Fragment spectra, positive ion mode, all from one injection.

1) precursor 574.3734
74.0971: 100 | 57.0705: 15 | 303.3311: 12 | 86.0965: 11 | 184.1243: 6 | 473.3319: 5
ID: Low-mass fragments fit 86.0965 C5H12N+, 74.0971 C4H12N+, 57.0705 C4H9+. It comes off at 353 s.

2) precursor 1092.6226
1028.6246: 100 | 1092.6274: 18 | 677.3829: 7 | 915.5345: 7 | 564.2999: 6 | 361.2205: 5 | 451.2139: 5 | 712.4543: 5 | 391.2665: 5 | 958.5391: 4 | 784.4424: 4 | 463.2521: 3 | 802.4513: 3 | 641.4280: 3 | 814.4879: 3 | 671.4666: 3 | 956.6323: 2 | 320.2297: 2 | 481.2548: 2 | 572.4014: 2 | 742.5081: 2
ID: C52H91N7NaO14S+; most likely C52H91N7O14S as [M+Na]+. No structure assigned. Another ion of the same compound would help confirm this. It comes off at 355 s.

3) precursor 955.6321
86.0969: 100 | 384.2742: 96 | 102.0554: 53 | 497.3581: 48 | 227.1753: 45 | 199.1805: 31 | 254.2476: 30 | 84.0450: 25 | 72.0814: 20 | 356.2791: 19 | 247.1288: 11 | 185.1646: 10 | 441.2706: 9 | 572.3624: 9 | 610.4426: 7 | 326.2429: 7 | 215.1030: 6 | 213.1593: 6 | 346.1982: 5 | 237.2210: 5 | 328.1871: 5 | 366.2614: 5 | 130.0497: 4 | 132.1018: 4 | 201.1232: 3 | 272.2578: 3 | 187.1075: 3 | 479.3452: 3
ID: Low-mass fragments fit 102.0554 C4H8NO2+, 86.0969 C5H12N+, 84.0450 C4H6NO+, 72.0814 C4H10N+. It comes off at 359 s.

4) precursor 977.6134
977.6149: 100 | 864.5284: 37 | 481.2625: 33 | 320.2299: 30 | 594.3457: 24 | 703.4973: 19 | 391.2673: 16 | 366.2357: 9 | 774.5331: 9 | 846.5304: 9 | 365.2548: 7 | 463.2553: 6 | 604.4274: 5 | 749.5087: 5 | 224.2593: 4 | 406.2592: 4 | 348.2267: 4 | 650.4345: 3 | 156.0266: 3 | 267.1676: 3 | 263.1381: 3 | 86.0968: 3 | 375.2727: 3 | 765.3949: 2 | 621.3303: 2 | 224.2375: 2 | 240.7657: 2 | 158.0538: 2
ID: Losses from the precursor: C8H13NO5 to 774.5331. Low-mass fragments fit 86.0968 C5H12N+. It comes off at 359 s.

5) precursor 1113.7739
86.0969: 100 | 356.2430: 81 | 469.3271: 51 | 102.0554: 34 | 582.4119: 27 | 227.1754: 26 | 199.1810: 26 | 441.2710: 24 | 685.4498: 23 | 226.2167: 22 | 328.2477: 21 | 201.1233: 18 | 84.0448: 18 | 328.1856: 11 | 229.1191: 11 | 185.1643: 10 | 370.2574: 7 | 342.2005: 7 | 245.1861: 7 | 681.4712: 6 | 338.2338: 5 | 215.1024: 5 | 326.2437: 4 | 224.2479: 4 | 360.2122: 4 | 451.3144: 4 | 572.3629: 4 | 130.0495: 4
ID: Low-mass fragments fit 102.0554 C4H8NO2+, 86.0969 C5H12N+, 84.0448 C4H6NO+. It comes off at 359 s.

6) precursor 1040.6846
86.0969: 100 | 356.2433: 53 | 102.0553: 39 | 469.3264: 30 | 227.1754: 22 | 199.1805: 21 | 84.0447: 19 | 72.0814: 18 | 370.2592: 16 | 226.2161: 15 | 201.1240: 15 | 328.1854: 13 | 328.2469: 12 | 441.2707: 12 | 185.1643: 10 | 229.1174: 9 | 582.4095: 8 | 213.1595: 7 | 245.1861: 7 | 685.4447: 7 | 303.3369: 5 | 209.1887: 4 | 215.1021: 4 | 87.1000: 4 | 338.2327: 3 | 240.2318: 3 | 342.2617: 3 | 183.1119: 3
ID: Tentatively CCCCCCCCCCCC(O)CC(=O)NC(CCC(=O)O)C(=O)NC(CC(C)C)C(=O)NC(CC(C)C)C(=O)NC(C(=O)NC(CC(=O)O)C(=O)NC(CC(C)C)C(=O)NC(CC(C)C)C(=O)O)C(C)C or a related isomer (C52H93N7O14, [M+H]+). Likely class: Carboxylic acids and derivatives. It comes off at 361 s.
Chance of each structure for C52H93N7O14 [M+H]+: CC(C)CCCCCCCCC(O)CC(=O)NC(CCC(=O)O)C(=O)NC(CC(C)C)C(=O)NC(CC(C)C)C(=O)NC(C(=O)NC(CC(=O)O)C(=O)NC(CC(C)C)C(=O)NC(CC(C)C)C(=O)O)C(C)C 0.14; Gageostatin A, CCC(C)CCCCCCCC(O)CC(=O)NC(CCC(=O)O)C(=O)NC(CC(C)C)C(=O)NC(CC(C)C)C(=O)NC(C(=O)NC(CC(=O)O)C(=O)NC(CC(C)C)C(=O)NC(CC(C)C)C(=O)O)C(C)C 0.08; CCCCCCCCCCCC(O)CC(=O)NC(CCC(=O)O)C(=O)NC(CC(C)C)C(=O)NC(CC(C)C)C(=O)NC(C(=O)NC(CC(=O)O)C(=O)NC(CC(C)C)C(=O)NC(CC(C)C)C(=O)O)C(C)C 0.07; something else 0.71
Assigned peaks: 685.4447: C39H61N2O8+; 582.4095: C26H56N5O9+; 370.2592: C20H36NO5+; 356.2433: C19H34NO5+; 328.2469: C14H30N7O2+; 245.1861: C12H25N2O3+; 227.1754: C12H23N2O2+; 226.2161: C14H28NO+; 215.1021: C9H15N2O4+; 213.1595: C11H21N2O2+; 201.1240: C9H17N2O3+; 199.1805: C11H23N2O+; 102.0553: C4H8NO2+; 86.0969: C5H12N+; 84.0447: C4H6NO+; 72.0814: C4H10N+

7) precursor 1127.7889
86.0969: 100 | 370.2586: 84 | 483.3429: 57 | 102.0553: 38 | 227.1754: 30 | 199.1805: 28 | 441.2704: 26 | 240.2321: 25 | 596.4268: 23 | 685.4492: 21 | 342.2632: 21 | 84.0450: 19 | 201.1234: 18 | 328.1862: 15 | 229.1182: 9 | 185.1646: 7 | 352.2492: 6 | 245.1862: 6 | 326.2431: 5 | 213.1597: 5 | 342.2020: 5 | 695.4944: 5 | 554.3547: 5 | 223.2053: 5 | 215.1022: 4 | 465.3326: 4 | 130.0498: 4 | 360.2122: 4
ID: Low-mass fragments fit 102.0553 C4H8NO2+, 86.0969 C5H12N+, 84.0450 C4H6NO+. It comes off at 363 s.

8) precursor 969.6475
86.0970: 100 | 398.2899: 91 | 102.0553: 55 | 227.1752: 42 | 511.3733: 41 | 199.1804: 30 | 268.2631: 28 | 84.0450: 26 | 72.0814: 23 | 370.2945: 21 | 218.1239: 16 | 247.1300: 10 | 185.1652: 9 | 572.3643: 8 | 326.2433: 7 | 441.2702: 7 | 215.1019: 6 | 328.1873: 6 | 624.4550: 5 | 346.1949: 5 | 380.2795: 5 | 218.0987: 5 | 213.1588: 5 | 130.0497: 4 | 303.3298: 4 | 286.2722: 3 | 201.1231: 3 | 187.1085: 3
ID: Low-mass fragments fit 102.0553 C4H8NO2+, 86.0970 C5H12N+, 84.0450 C4H6NO+, 72.0814 C4H10N+. It comes off at 363 s.

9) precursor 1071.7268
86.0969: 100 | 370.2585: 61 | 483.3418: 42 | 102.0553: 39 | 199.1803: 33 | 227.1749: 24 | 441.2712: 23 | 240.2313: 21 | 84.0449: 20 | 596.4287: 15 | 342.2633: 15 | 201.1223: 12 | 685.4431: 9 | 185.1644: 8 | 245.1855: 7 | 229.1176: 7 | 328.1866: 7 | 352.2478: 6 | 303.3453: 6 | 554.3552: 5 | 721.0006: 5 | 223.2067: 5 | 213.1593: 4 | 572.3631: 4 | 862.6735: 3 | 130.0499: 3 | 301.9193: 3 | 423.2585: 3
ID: Tentatively CCC(C)CCCCCCCCC(O)CC(=O)NC(CCC(=O)O)C(=O)NC(CC(C)C)C(=O)NC(CC(C)C)C(=O)NC(C(=O)NC(CC(=O)O)C(=O)NC(CC(C)C)C(=O)NC(CC(C)C)C(=O)O)C(C)C or a related isomer (C53H95N7O14, [M+NH4]+). Likely class: Carboxylic acids and derivatives. It comes off at 363 s.
Chance of each structure for C53H95N7O14 [M+NH4]+: CCC(C)CCCCCCCCC(O)CC(=O)NC(CCC(=O)O)C(=O)NC(CC(C)C)C(=O)NC(CC(C)C)C(=O)NC(C(=O)NC(CC(=O)O)C(=O)NC(CC(C)C)C(=O)NC(CC(C)C)C(=O)O)C(C)C 0.20; CC(C)CCCCCCCCCC(O)CC(=O)NC(CCC(=O)O)C(=O)NC(CC(C)C)C(=O)NC(CC(C)C)C(=O)NC(C(=O)NC(CC(=O)O)C(=O)NC(CC(C)C)C(=O)NC(CC(C)C)C(=O)O)C(C)C 0.10; Gageostatin B, CCC(C)CC(C)CCCCCC(O)CC(=O)NC(CCC(=O)O)C(=O)NC(CC(C)C)C(=O)NC(CC(C)C)C(=O)NC(C(=O)NC(CC(=O)O)C(=O)NC(CC(C)C)C(=O)NC(CC(C)C)C(=O)O)C(C)C 0.05; something else 0.65
Assigned peaks: 596.4287: C32H58N3O7+; 483.3418: C22H43N8O4+; 370.2585: C20H36NO5+; 328.1866: C15H26N3O5+; 245.1855: C12H25N2O3+; 227.1749: C12H23N2O2+; 223.2067: C15H27O+; 213.1593: C11H21N2O2+; 199.1803: C11H23N2O+; 185.1644: C10H21N2O+; 102.0553: C4H8NO2+; 86.0969: C5H12N+; 84.0449: C4H6NO+

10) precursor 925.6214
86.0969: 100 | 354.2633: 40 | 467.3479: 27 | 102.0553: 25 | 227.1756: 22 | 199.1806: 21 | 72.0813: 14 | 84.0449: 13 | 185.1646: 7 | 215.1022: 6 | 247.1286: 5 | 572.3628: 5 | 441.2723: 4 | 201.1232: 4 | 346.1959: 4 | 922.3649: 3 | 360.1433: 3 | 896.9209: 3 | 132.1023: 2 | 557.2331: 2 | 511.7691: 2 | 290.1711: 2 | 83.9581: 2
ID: Low-mass fragments fit 102.0553 C4H8NO2+, 86.0969 C5H12N+, 84.0449 C4H6NO+, 72.0813 C4H10N+. It comes off at 364 s.

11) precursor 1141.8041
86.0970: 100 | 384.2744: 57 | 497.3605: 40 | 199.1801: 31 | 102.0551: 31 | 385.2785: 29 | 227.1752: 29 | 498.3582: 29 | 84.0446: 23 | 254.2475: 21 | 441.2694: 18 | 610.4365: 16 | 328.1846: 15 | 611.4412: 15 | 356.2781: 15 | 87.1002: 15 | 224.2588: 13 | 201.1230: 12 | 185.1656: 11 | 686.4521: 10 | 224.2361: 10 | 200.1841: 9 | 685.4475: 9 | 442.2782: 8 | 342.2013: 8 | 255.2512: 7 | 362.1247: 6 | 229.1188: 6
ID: Low-mass fragments fit 102.0551 C4H8NO2+, 86.0970 C5H12N+, 84.0446 C4H6NO+. It comes off at 367 s.

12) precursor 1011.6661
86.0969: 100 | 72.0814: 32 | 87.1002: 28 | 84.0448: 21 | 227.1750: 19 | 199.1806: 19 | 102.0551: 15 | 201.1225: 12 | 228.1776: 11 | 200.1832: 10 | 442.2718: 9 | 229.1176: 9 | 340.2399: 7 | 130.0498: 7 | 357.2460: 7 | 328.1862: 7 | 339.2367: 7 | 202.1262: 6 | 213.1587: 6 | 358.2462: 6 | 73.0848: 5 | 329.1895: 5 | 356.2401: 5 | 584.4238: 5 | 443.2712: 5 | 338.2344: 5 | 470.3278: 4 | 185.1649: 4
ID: C50H91N8O13+; most likely C50H87N7O13 as [M+NH4]+. No structure assigned. Likely class: Peptidomimetics. It comes off at 372 s.
Chance of each structure for C50H87N7O13 [M+NH4]+: CCCCCCCCCC1CC(=O)NC(CCC(=O)O)C(=O)NC(CC(C)C)C(=O)NC(CC(C)C)C(=O)NC(C(C)C)C(=O)NC(CC(=O)O)C(=O)NC(CC(C)C)C(=O)NC(CC(C)C)C(=O)O1 0.18; Lipopeptide NO, CC(C)CCCCCCC1CC(=O)NC(CCC(=O)O)C(=O)NC(CC(C)C)C(=O)NC(CC(C)C)C(=O)NC(C(C)C)C(=O)NC(CC(=O)O)C(=O)NC(CC(C)C)C(=O)NC(CC(C)C)C(=O)O1 0.11; something else 0.71
Assigned peaks: 584.4238: C26H58N5O9+; 358.2462: C16H32N5O4+; 357.2460: C12H33N6O6+; 340.2399: C21H30N3O+; 339.2367: C12H31N6O5+; 227.1750: C12H23N2O2+; 199.1806: C11H23N2O+; 185.1649: C10H21N2O+; 130.0498: C5H8NO3+; 102.0551: C4H8NO2+; 86.0969: C5H12N+; 84.0448: C4H6NO+; 72.0814: C4H10N+

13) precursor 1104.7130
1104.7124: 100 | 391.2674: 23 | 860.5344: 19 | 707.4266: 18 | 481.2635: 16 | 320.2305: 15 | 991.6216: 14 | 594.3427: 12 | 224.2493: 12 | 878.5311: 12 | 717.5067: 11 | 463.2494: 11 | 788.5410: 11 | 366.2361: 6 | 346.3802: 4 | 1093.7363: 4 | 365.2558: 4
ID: Tentative composition C55H99N7NaO14+. Another ion of the same compound would help confirm this. It comes off at 372 s.
Assigned peaks: 1104.7124: C55H99N7NaO14+ precursor; 878.5311: C47H76NO14+

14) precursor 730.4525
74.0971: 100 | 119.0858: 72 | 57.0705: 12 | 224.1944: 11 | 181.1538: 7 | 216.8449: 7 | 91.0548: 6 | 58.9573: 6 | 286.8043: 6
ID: Tentative formulas, best first: C41H64NO10+ (score 0.50, explains 65%). Low-mass fragments fit 119.0858 C9H11+, 91.0548 C7H7+, 74.0971 C4H12N+, 57.0705 C4H9+. It comes off at 436 s.

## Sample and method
The study covers: Botrytis cinerea, Bacillus subtilis
Mass spectrometer: Q Exactive HF
Sample: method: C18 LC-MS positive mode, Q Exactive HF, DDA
Study: Botrytis-Bacillus - Interaction
